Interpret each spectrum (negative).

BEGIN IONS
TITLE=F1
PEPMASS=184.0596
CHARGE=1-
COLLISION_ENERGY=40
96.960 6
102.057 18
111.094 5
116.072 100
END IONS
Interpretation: Tentative composition C6H11NNaO4-. This ion alone may not settle the call. Confidence 0.81. Elutes at 88 s.
Peak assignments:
  116.072 C5H10NO2-
  102.057 C4H8NO2-

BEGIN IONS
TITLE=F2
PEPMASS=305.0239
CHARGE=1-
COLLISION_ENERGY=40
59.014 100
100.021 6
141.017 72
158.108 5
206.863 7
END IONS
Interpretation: Probably not a sample metabolite as such: salt cluster ion, C8H12O8Na3-. This scan alone may not settle the call. Confidence 0.95. Elutes at 88 s.

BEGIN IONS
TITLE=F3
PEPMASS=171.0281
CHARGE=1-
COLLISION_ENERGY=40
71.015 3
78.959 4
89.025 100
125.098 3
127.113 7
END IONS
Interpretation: No annotation. The spectrum may be mixed. Elutes at 88 s.

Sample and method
Organism or sample type: Mus musculus
Instrument: Thermo Q Exactive HF hybrid Orbitrap
Material: anterior cingulate cortex
Genotype: wild type
Strain: FVB129 (wild-type control for FMR1)
Sample metadata: chromatography: Reversed phase; Thermo Hypersil GOLD aQ (100 x 2.1mm,1.9um); sample source: Anterior Cingulate Cortex; treatment: WT
Project: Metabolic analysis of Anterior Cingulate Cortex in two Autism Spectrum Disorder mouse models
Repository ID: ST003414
